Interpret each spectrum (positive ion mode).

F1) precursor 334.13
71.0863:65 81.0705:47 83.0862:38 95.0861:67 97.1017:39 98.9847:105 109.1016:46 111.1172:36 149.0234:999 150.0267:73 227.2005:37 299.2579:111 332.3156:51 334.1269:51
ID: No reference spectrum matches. No formula scored well. Low-mass fragments fit 95.0861 C7H11+, 71.0863 C5H11+. Observed at 1799 s.

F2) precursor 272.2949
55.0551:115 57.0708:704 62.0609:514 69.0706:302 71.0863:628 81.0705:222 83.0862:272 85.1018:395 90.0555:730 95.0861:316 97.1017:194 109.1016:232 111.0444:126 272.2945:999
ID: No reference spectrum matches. No formula scored well. Low-mass fragments fit 85.1018 C6H13+, 71.0863 C5H11+, 69.0706 C5H9+, 62.0609 C2H8NO+. Observed at 1794 s.

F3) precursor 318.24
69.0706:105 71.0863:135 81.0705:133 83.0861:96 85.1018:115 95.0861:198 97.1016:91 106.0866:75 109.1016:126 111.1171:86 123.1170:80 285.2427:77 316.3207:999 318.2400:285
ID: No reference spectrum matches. No formula scored well. Low-mass fragments fit 123.1170 C9H15+, 111.1171 C8H15+, 109.1016 C8H13+, 106.0866 C4H12NO2+, 97.1016 C7H13+, 95.0861 C7H11+, 85.1018 C6H13+, 83.0861 C6H11+, 81.0705 C6H9+, 71.0863 C5H11+, 69.0706 C5H9+. Observed at 1802 s.

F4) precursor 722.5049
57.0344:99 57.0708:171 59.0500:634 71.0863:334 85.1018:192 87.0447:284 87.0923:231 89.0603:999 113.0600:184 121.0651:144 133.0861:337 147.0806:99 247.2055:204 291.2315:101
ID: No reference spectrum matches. No formula scored well. Low-mass fragments fit 121.0651 C8H9O+, 113.0600 C6H9O2+, 89.0603 C4H9O2+, 87.0923 C4H11N2+, 87.0447 C4H7O2+, 85.1018 C6H13+, 71.0863 C5H11+, 59.0500 C3H7O+. Possible markers: 89.0603 (polyethylene glycol unit). Observed at 1792 s.

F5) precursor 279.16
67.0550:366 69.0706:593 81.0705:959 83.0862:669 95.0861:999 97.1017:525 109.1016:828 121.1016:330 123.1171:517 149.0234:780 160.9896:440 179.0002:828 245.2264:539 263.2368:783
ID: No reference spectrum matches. No formula scored well. Low-mass fragments fit 123.1171 C9H15+, 121.1016 C9H13+, 109.1016 C8H13+, 97.1017 C7H13+, 95.0861 C7H11+, 83.0862 C6H11+, 81.0705 C6H9+, 69.0706 C5H9+, 67.0550 C5H7+. Observed at 1808 s.

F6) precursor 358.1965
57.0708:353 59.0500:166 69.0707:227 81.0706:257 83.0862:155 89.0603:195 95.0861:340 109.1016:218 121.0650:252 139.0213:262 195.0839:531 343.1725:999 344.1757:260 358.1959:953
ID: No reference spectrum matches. No formula scored well. Low-mass fragments fit 121.0650 C8H9O+, 109.1016 C8H13+, 95.0861 C7H11+, 89.0603 C4H9O2+, 83.0862 C6H11+, 81.0706 C6H9+, 69.0707 C5H9+, 59.0500 C3H7O+. Possible markers: 89.0603 (polyethylene glycol unit). Observed at 1808 s.

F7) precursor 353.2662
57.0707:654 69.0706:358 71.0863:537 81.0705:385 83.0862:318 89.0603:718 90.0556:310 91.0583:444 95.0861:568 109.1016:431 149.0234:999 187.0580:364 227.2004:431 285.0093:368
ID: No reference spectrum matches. No formula scored well. Low-mass fragments fit 109.1016 C8H13+, 95.0861 C7H11+, 90.0556 C3H8NO2+, 89.0603 C4H9O2+, 83.0862 C6H11+, 81.0705 C6H9+, 71.0863 C5H11+, 69.0706 C5H9+. Possible markers: 89.0603 (polyethylene glycol unit). Observed at 1796 s.

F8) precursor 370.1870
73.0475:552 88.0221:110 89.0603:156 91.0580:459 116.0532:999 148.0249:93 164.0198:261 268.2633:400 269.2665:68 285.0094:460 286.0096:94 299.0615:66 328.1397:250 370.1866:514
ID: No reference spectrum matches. No formula scored well. Low-mass fragments fit 89.0603 C4H9O2+. Possible markers: 89.0603 (polyethylene glycol unit). Observed at 1805 s.

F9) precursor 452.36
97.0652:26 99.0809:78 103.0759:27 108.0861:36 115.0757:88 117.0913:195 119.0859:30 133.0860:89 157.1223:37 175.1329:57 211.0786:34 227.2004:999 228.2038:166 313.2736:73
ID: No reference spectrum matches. No formula scored well. Low-mass fragments fit 117.0913 C6H13O2+, 115.0757 C6H11O2+, 99.0809 C6H11O+. Observed at 1797 s.

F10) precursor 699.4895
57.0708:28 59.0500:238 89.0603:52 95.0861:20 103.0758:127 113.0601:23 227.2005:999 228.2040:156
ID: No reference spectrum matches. No formula scored well. Low-mass fragments fit 103.0758 C5H11O2+, 89.0603 C4H9O2+, 59.0500 C3H7O+. Observed at 1797 s.

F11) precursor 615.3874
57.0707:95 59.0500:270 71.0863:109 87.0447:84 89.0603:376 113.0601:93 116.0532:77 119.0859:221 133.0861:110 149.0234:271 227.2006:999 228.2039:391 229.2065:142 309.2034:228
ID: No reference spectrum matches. No formula scored well. Low-mass fragments fit 119.0859 C9H11+, 113.0601 C6H9O2+, 89.0603 C4H9O2+, 87.0447 C4H7O2+, 71.0863 C5H11+, 59.0500 C3H7O+. Possible markers: 89.0603 (polyethylene glycol unit). Observed at 1792 s.

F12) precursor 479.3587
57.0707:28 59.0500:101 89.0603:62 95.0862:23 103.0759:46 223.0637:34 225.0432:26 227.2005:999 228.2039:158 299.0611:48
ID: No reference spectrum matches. No formula scored well. Low-mass fragments fit 89.0603 C4H9O2+, 59.0500 C3H7O+. Observed at 1809 s.

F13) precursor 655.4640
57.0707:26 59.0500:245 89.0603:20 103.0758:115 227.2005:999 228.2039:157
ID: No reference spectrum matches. No formula scored well. Low-mass fragments fit 103.0758 C5H11O2+, 59.0500 C3H7O+. Observed at 1795 s.

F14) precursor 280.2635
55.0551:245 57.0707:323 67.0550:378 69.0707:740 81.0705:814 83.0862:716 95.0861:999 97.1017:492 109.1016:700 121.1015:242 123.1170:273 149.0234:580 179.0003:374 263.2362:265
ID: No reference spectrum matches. No formula scored well. Low-mass fragments fit 123.1170 C9H15+, 121.1015 C9H13+, 109.1016 C8H13+, 97.1017 C7H13+, 95.0861 C7H11+, 83.0862 C6H11+, 81.0705 C6H9+, 69.0707 C5H9+, 67.0550 C5H7+. Observed at 1792 s.

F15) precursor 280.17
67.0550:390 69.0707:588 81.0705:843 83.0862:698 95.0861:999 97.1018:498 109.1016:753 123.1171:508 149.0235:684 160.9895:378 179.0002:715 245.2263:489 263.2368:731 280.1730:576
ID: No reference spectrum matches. No formula scored well. Low-mass fragments fit 109.1016 C8H13+, 97.1018 C7H13+, 95.0861 C7H11+, 83.0862 C6H11+, 81.0705 C6H9+, 69.0707 C5H9+, 67.0550 C5H7+. Observed at 1808 s.

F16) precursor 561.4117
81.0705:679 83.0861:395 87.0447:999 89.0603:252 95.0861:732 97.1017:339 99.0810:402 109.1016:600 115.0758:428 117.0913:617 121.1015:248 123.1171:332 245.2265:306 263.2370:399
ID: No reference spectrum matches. No formula scored well. Low-mass fragments fit 123.1171 C9H15+, 121.1015 C9H13+, 117.0913 C6H13O2+, 115.0758 C6H11O2+, 109.1016 C8H13+, 99.0810 C6H11O+, 97.1017 C7H13+, 95.0861 C7H11+, 89.0603 C4H9O2+, 87.0447 C4H7O2+, 83.0861 C6H11+, 81.0705 C6H9+. Possible markers: 89.0603 (polyethylene glycol unit). Observed at 1807 s.

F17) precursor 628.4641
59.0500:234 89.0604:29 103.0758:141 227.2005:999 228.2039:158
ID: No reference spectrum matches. No formula scored well. Low-mass fragments fit 103.0758 C5H11O2+, 59.0500 C3H7O+. Observed at 1793 s.

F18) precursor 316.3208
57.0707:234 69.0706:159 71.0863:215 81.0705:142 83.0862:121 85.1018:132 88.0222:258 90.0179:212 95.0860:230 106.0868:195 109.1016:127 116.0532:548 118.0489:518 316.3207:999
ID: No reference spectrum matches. No formula scored well. Low-mass fragments fit 109.1016 C8H13+, 106.0868 C4H12NO2+, 95.0860 C7H11+, 85.1018 C6H13+, 83.0862 C6H11+, 81.0705 C6H9+, 71.0863 C5H11+, 69.0706 C5H9+, 57.0707 C4H9+. Observed at 1805 s.

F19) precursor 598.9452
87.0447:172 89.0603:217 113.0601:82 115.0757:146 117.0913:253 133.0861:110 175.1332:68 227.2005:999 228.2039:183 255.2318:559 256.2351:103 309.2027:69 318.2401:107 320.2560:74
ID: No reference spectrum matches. No formula scored well. Low-mass fragments fit 117.0913 C6H13O2+, 115.0757 C6H11O2+, 113.0601 C6H9O2+, 89.0603 C4H9O2+, 87.0447 C4H7O2+. Possible markers: 89.0603 (polyethylene glycol unit). Observed at 1803 s.

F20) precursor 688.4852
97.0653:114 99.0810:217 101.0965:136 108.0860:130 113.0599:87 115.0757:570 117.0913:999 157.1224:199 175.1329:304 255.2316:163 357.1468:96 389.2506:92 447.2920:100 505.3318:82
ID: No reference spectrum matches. No formula scored well. Low-mass fragments fit 117.0913 C6H13O2+, 115.0757 C6H11O2+, 113.0599 C6H9O2+, 101.0965 C6H13O+, 99.0810 C6H11O+, 97.0653 C6H9O+. Observed at 1804 s.

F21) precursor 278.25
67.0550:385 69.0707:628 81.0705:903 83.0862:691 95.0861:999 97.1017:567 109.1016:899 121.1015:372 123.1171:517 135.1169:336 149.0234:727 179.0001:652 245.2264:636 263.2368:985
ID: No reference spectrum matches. No formula scored well. Low-mass fragments fit 123.1171 C9H15+, 121.1015 C9H13+, 109.1016 C8H13+, 97.1017 C7H13+, 95.0861 C7H11+, 83.0862 C6H11+, 81.0705 C6H9+, 69.0707 C5H9+, 67.0550 C5H7+. Observed at 1809 s.

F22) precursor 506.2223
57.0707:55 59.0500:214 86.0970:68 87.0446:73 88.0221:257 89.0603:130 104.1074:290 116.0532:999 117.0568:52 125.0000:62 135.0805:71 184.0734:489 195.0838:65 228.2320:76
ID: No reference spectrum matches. No formula scored well. Low-mass fragments fit 104.1074 C5H14NO+, 89.0603 C4H9O2+, 87.0446 C4H7O2+, 86.0970 C5H12N+, 59.0500 C3H7O+, 57.0707 C4H9+. Possible markers: 104.1074 (choline). Observed at 1801 s.

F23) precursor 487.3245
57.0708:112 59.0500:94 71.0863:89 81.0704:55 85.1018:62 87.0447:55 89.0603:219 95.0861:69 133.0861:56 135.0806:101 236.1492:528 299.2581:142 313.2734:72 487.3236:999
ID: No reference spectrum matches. No formula scored well. Low-mass fragments fit 95.0861 C7H11+, 89.0603 C4H9O2+, 87.0447 C4H7O2+, 85.1018 C6H13+, 81.0704 C6H9+, 71.0863 C5H11+, 59.0500 C3H7O+. Possible markers: 89.0603 (polyethylene glycol unit). Observed at 1802 s.

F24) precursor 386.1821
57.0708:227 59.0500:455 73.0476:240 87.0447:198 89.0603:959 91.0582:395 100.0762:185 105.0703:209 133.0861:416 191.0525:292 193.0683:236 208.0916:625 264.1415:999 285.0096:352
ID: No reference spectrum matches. No formula scored well. Low-mass fragments fit 105.0703 C8H9+, 100.0762 C5H10NO+, 89.0603 C4H9O2+, 87.0447 C4H7O2+, 59.0500 C3H7O+. Possible markers: 89.0603 (polyethylene glycol unit). Observed at 1804 s.

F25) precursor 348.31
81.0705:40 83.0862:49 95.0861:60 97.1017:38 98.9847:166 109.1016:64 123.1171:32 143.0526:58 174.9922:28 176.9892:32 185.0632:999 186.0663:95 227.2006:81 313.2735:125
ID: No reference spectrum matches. No formula scored well. Low-mass fragments fit 109.1016 C8H13+, 95.0861 C7H11+. Observed at 1800 s.

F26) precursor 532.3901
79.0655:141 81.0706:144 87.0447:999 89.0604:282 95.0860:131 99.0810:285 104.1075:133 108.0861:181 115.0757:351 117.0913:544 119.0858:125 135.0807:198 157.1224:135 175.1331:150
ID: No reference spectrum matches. No formula scored well. Low-mass fragments fit 135.0807 C9H11O+, 119.0858 C9H11+, 117.0913 C6H13O2+, 115.0757 C6H11O2+, 104.1075 C5H14NO+, 99.0810 C6H11O+, 95.0860 C7H11+, 89.0604 C4H9O2+, 87.0447 C4H7O2+, 81.0706 C6H9+. Possible markers: 89.0604 (polyethylene glycol unit). Observed at 1807 s.

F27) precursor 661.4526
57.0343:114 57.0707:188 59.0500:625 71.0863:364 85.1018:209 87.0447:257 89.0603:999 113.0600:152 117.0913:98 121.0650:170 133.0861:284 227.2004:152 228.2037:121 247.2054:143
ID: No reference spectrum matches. No formula scored well. Low-mass fragments fit 121.0650 C8H9O+, 117.0913 C6H13O2+, 113.0600 C6H9O2+, 89.0603 C4H9O2+, 87.0447 C4H7O2+, 85.1018 C6H13+, 71.0863 C5H11+, 59.0500 C3H7O+, 57.0707 C4H9+, 57.0343 C3H5O+. Possible markers: 89.0603 (polyethylene glycol unit). Observed at 1795 s.

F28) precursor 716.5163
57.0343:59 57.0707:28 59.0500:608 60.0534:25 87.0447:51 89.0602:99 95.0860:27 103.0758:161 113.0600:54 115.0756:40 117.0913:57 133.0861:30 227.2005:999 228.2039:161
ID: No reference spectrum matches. No formula scored well. Low-mass fragments fit 117.0913 C6H13O2+, 113.0600 C6H9O2+, 103.0758 C5H11O2+, 89.0602 C4H9O2+, 87.0447 C4H7O2+, 59.0500 C3H7O+, 57.0343 C3H5O+. Observed at 1807 s.

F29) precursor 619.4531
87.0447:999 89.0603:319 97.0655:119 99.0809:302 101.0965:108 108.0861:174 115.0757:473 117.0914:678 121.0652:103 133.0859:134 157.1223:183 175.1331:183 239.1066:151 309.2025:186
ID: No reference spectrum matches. No formula scored well. Low-mass fragments fit 121.0652 C8H9O+, 117.0914 C6H13O2+, 115.0757 C6H11O2+, 101.0965 C6H13O+, 99.0809 C6H11O+, 97.0655 C6H9O+, 89.0603 C4H9O2+, 87.0447 C4H7O2+. Possible markers: 89.0603 (polyethylene glycol unit). Observed at 1804 s.

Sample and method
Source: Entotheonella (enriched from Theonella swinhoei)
Mass spectrometer: Q Exactive
Title: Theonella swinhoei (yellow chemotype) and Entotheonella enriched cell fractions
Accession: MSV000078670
